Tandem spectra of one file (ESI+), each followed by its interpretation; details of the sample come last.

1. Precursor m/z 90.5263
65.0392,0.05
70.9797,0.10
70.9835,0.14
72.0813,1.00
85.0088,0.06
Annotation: Unknown. Eluted at 9.1 min.

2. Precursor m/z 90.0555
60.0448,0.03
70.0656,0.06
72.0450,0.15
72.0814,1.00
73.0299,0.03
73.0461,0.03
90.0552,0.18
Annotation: Mass differences fit H2O to 72.0450. Composition C3H8NO2+; not identified further. Much of the strong signal is not assigned to this ion. Eluted at 9.3 min.

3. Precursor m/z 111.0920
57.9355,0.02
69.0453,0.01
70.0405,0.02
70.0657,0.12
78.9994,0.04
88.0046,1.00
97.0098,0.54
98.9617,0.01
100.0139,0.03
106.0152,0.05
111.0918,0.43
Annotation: Composition C6H11N2+; not identified further. A better scan would help confirm this. Much of the strong signal is not assigned to this ion. Eluted at 9.3 min.

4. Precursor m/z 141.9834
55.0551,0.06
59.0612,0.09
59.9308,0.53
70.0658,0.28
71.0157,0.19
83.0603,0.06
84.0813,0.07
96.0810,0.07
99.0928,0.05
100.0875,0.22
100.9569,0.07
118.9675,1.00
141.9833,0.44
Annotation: Not annotated. Eluted at 9.2 min.

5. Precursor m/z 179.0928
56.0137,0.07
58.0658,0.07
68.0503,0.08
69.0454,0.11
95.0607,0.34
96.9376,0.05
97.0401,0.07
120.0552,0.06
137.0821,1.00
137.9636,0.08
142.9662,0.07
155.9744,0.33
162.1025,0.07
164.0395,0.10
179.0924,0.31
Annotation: Mass differences fit C2H2O to 137.0821. Composition C8H11N4O+; not identified further. A better scan would help confirm this. (p = 0.95). Eluted at 9.2 min.

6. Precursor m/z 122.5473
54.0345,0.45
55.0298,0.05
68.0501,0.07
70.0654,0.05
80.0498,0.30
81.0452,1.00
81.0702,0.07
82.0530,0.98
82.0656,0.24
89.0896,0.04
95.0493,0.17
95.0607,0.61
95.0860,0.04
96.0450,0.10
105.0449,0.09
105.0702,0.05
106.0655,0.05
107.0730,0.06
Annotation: Unknown. Eluted at 9.2 min.

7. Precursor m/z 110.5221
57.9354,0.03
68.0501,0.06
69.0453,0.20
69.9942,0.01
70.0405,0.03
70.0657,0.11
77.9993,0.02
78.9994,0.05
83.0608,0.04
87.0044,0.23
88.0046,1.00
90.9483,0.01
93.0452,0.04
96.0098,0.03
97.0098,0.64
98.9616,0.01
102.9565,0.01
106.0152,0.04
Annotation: No confident match or formula. Eluted at 9.1 min.

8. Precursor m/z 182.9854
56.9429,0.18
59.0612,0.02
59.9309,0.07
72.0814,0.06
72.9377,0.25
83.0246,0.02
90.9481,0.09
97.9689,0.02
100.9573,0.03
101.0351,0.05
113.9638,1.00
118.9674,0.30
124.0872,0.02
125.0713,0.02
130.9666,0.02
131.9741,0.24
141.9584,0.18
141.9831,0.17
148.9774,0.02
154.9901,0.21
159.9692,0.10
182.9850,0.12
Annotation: Reads as inorganic or metal-containing ion. (p = 0.80). Eluted at 9.3 min.

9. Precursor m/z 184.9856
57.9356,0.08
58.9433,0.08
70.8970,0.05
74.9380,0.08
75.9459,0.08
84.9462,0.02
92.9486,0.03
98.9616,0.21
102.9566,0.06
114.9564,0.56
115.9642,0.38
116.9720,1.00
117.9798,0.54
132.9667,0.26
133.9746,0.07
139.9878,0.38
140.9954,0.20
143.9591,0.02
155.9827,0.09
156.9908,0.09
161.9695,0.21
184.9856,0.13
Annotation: Reads as inorganic or metal-containing ion. (p = 0.80). Eluted at 9.2 min.

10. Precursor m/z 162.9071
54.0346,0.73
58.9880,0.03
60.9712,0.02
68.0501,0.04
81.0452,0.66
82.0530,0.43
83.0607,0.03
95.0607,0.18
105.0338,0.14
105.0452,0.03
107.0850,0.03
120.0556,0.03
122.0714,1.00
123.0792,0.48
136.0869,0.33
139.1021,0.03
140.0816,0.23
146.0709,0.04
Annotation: Unassigned. Eluted at 9.3 min.

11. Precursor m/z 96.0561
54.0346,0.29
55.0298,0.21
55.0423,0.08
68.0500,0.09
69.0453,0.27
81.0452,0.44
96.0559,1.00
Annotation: Mass differences fit HCN to 69.0453. Tentative composition C4H6N3+. (p = 0.70). Eluted at 9.3 min.
Ranked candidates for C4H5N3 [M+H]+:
- 2-aminopyrimidine, Nc1ncccn1 (0.14)
- other (0.86)

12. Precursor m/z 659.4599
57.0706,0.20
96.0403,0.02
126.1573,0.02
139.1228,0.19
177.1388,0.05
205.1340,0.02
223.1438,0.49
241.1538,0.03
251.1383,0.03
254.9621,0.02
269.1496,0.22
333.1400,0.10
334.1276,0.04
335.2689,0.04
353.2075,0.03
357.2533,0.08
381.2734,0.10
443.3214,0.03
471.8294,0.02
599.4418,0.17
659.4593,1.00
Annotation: Mass differences fit C2H4O2 to 599.4418. Tentative composition C36H64N2NaO7+. (p = 0.59). Eluted at 9.4 min.

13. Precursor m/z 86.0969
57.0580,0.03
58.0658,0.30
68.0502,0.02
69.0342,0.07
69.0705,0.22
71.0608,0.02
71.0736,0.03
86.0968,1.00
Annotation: Mass differences fit NH3 to 69.0705, C2H4 to 58.0658. Assigned ions: 69.0705 C5H9+, 58.0658 C3H8N+. Ion C5H12N+, likely [M+H]+ of C5H11N; structure open. (p = 0.76). Eluted at 9.2 min.
Ranked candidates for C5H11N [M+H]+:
- pentan-3-imine, CCC(=N)CC (0.06)
- pentan-2-imine, CCCC(C)=N (0.04)
- other (0.90)

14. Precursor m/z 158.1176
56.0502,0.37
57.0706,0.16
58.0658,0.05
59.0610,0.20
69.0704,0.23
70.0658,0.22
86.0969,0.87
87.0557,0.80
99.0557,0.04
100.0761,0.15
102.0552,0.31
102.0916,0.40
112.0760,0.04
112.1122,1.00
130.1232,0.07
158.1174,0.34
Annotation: Mass differences fit CH2O2 to 112.1122, C4H8 to 102.0552. Ion C8H16NO2+, likely [M+H]+ of C8H15NO2; structure open. (p = 0.86). Eluted at 9.4 min.
Ranked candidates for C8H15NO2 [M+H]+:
- 2-(ethenylamino)-4-methylpentanoic acid, C=CNC(CC(C)C)C(=O)O (0.13)
- 2-methyl-4-(2-methylpropyl)-1,3-oxazolidin-5-one, CC(C)CC1NC(C)OC1=O (0.04)
- other (0.83)

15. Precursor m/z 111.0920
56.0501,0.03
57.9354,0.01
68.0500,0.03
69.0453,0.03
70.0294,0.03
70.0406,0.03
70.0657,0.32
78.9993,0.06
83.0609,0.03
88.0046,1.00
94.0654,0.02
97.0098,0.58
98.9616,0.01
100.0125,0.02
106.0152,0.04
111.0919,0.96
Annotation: Composition C6H11N2+; not identified further. Eluted at 9.5 min.

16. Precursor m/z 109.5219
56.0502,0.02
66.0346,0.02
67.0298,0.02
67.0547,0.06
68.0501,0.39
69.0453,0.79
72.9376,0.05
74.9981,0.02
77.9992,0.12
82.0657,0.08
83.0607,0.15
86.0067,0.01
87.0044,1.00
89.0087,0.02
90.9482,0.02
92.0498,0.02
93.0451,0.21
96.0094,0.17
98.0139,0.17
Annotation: Unassigned. Eluted at 9.2 min.

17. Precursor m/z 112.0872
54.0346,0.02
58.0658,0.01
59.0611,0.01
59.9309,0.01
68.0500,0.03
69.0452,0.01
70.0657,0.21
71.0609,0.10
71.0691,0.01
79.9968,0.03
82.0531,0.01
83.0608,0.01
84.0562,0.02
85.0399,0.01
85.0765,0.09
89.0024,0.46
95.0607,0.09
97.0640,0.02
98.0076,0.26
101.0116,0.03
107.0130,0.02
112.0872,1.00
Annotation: Mass differences fit NH3 to 95.0607, HCN to 85.0765. Ion C5H10N3+, likely [M+H]+ of C5H9N3; structure open. Eluted at 9.4 min.

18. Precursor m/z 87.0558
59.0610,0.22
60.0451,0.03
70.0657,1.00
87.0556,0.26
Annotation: Mass differences fit CO to 59.0610. Tentative composition C3H7N2O+. The call may need more than this one scan. Eluted at 9.3 min.

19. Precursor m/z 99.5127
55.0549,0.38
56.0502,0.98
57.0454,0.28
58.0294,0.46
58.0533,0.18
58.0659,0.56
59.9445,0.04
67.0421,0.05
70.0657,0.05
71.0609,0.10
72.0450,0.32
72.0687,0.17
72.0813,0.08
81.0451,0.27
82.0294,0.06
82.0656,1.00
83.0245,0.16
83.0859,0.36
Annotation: Not annotated. Eluted at 9.3 min.

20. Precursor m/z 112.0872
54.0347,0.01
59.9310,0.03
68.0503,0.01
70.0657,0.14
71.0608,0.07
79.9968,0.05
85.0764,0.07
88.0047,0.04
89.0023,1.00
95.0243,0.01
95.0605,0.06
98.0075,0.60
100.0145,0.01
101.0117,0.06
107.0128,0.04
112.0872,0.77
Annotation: Ion C5H10N3+, likely [M+H]+ of C5H9N3; structure open. Much of the strong signal is not assigned to this ion. Eluted at 9.2 min.

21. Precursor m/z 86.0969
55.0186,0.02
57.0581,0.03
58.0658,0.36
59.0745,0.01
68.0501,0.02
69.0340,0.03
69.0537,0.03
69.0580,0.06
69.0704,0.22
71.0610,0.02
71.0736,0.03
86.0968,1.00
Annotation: Mass differences fit NH3 to 69.0704, C2H4 to 58.0658. Main product ions: 69.0704 C5H9+, 58.0658 C3H8N+. Ion C5H12N+, likely [M+H]+ of C5H11N; structure open. (p = 0.77). Eluted at 9.4 min.

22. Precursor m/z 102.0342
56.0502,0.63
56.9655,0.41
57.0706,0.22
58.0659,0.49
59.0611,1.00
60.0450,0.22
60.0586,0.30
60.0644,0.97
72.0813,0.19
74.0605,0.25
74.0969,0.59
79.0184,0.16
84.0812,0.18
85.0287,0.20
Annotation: No annotation. Eluted at 9.5 min.

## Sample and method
MS platform: Q Exactive Plus
State: NC
Setting: city: Apex
Material: backyard soil
Extract: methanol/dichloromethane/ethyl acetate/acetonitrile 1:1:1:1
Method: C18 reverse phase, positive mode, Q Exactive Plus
Data set: Universtiy of Oklahoma USA soils 2019
Tags: soil, citizen science
